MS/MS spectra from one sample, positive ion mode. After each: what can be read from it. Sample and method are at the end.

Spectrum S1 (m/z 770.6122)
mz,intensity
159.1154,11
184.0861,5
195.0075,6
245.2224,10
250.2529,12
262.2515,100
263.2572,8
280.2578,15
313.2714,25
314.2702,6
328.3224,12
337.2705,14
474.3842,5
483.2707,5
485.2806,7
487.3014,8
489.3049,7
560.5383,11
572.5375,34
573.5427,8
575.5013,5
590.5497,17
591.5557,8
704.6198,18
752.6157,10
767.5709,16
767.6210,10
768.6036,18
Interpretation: Mass differences fit C6H12O6 to 590.5497. Fragments: 572.5375 C38H70NO2+, 313.2714 C19H37O3+, 262.2515 C18H32N+. Ion C44H84NO9+, likely [M+H]+ of C44H83NO9; structure open. Class: Sphingolipids. Retention 716 s.

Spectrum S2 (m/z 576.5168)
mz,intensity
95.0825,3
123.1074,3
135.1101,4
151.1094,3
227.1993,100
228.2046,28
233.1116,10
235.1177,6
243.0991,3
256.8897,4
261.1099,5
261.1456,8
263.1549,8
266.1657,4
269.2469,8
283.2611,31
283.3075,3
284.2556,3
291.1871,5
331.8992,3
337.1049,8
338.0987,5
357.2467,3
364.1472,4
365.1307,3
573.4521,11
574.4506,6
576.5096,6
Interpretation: Ion C33H70NO6+, likely [M+NH4]+ of C33H66O6; structure open. A better scan would help confirm this. Retention 715 s.
Candidates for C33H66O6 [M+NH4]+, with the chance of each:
  2-[2-[2-(2-tridecoxyethoxy)ethoxy]ethoxy]ethyl dodecanoate, CCCCCCCCCCCCCOCCOCCOCCOCCOC(=O)CCCCCCCCCCC, p=0.46
  none of these, p=0.54

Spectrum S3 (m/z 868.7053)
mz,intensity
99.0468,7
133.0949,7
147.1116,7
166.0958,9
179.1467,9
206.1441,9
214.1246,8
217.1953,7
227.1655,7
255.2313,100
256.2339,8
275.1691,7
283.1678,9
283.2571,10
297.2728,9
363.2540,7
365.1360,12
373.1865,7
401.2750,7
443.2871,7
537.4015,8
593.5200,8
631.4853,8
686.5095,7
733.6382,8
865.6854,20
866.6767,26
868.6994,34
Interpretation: Low-mass fragments fit 147.1116 C6H15N2O2+. Retention 722 s.

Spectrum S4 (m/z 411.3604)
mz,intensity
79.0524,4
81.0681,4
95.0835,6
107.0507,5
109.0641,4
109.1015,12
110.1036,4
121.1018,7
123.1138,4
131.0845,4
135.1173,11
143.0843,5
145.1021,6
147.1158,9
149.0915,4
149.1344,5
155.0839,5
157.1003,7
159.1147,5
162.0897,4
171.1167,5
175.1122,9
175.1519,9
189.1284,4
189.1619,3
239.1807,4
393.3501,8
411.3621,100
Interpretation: Mass differences fit H2O to 393.3501. Assigned ions: 135.1173 C10H15+, 109.1015 C8H13+. Best ion formula, uncertain: C29H47O+. Retention 706 s.

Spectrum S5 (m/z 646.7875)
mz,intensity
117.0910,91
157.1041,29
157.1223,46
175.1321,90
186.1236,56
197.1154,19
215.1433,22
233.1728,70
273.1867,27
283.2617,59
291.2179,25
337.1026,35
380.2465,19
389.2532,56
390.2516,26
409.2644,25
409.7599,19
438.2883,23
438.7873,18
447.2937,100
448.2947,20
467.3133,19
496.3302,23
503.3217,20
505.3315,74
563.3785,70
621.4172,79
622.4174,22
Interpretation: Low-mass fragments fit 157.1223 C9H17O2+, 117.0910 C6H13O2+. Retention 713 s.

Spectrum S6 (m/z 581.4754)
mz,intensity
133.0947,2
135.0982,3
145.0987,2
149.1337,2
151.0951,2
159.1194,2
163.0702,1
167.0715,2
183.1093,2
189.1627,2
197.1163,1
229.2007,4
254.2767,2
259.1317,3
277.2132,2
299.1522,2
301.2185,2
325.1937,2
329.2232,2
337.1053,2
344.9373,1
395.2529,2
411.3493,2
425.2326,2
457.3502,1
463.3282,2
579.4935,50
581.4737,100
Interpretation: Best ion formula, uncertain: C33H66NaO6+. Another ion of the same compound would help confirm this. Retention 709 s.

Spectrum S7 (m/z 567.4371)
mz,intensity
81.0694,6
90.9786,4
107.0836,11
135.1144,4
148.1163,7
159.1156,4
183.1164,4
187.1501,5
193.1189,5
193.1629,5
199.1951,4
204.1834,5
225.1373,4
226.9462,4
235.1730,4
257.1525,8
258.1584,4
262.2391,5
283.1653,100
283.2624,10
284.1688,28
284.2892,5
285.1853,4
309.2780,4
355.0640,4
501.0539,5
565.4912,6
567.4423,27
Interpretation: Best ion formula, uncertain: C37H59O4+. A better scan would help confirm this. Some main peaks are unassigned, so the spectrum may be mixed. Retention 705 s.

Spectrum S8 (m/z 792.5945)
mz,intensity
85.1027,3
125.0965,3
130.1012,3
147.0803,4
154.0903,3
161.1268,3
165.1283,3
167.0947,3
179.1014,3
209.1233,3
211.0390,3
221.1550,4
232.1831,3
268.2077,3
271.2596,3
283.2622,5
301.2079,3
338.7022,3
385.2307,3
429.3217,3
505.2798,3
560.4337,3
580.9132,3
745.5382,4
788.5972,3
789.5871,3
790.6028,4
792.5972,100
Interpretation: Ion formula C44H83NNaO9+; adduct and structure open. Another ion of the same compound would help confirm this. Retention 716 s.

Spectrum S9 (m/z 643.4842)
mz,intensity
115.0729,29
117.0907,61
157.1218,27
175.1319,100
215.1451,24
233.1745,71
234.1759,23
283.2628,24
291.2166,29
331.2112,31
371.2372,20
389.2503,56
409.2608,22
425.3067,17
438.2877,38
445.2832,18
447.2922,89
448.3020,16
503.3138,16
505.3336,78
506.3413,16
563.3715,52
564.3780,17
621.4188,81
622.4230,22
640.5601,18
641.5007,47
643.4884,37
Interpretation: Low-mass fragments fit 157.1218 C9H17O2+, 117.0907 C6H13O2+. Retention 715 s.

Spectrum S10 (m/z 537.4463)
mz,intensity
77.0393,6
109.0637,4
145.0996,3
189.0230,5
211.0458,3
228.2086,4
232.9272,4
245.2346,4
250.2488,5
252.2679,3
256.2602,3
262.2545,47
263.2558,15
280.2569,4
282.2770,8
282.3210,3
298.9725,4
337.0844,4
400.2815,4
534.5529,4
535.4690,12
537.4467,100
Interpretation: Ion formula C31H62NaO5+; adduct and structure open. Another ion of the same compound would help confirm this. Retention 701 s.

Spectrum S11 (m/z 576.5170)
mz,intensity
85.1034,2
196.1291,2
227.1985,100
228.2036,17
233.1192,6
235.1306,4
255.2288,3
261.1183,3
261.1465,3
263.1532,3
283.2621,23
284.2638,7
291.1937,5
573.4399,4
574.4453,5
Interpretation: Best ion formula, uncertain: C33H70NO6+. A better scan would help confirm this. Retention 712 s.

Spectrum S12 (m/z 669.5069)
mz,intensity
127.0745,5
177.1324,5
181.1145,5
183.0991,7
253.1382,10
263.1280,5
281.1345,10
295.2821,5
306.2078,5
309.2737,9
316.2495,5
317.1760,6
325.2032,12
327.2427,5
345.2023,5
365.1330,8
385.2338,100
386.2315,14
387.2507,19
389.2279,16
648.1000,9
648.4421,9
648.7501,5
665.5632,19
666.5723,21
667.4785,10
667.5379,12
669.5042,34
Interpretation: Best ion formula, uncertain: C42H69O6+. A better scan would help confirm this. Retention 712 s.

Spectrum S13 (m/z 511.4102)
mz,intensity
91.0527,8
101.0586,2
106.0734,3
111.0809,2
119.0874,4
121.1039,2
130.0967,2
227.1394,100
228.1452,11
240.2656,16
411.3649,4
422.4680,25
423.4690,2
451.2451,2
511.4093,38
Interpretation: Ranked ion formulas (unconfirmed): C29H55N2O5+ (46% of fragment height). Retention 707 s.

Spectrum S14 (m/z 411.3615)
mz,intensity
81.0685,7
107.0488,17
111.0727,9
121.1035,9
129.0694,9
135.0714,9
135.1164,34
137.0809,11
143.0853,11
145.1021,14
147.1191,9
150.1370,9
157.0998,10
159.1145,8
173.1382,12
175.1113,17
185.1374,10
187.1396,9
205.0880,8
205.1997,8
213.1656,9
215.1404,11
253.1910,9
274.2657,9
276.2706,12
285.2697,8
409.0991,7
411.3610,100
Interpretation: Main product ions: 175.1113 C12H15O+, 157.0998 C12H13+, 143.0853 C11H11+, 135.1164 C10H15+, 129.0694 C10H9+, 107.0488 C7H7O+. Best ion formula, uncertain: C29H47O+. Retention 704 s.

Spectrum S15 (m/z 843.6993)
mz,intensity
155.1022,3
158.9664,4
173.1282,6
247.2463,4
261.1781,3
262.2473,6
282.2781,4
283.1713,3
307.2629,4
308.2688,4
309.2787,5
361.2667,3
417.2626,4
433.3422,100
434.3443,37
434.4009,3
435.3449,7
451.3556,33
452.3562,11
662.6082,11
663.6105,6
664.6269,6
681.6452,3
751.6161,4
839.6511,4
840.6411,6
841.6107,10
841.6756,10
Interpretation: Fragments: 433.3422 C29H46NaO+, 309.2787 C20H37O2+. Best ion formula, uncertain: C58H92NaO2+. Retention 707 s.

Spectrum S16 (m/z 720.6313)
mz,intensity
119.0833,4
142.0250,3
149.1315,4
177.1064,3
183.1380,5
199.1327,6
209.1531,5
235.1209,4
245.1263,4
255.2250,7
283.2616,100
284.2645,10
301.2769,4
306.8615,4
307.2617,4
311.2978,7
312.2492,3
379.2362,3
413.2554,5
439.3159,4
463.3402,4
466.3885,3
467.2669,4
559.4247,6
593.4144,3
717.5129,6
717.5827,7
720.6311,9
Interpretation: Ranked ion formulas (unconfirmed): C41H86NO8+ (43% of fragment height). Retention 722 s.

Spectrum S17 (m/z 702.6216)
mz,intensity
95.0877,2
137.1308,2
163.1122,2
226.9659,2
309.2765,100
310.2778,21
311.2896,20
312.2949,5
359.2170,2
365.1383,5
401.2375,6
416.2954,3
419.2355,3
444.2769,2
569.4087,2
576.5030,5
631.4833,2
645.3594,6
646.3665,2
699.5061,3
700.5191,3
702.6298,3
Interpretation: Best ion formula, uncertain: C41H84NO7+. Retention 705 s.

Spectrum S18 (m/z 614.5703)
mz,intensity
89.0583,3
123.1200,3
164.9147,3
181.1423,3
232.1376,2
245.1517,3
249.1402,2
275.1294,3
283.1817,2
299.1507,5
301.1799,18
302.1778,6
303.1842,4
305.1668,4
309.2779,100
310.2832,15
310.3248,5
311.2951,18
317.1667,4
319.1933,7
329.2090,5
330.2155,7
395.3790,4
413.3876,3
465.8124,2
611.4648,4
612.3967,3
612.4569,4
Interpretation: Main product ions: 311.2951 C20H39O2+, 309.2779 C20H37O2+. Best ion formula, uncertain: C37H76NO5+. Retention 728 s.

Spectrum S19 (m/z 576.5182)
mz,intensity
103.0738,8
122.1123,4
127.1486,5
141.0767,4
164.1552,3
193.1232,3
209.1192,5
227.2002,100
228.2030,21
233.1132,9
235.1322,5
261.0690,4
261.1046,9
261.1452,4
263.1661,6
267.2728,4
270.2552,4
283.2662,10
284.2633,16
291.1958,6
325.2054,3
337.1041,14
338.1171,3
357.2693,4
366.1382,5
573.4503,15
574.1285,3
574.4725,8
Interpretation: Ion C33H70NO6+, likely [M+NH4]+ of C33H66O6; structure open. Class: Fatty Acyls. A better scan would help confirm this. Retention 716 s.
Candidates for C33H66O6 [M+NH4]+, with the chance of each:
  2-[2-[2-(2-tridecoxyethoxy)ethoxy]ethoxy]ethyl dodecanoate, CCCCCCCCCCCCCOCCOCCOCCOCCOC(=O)CCCCCCCCCCC, p=0.46
  none of these, p=0.54

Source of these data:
Sample origin: Homo sapiens
Instrument: maXis
Study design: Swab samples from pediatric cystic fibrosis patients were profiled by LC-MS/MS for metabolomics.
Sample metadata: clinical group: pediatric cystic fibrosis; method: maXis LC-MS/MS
Study: Pediatric CF samples
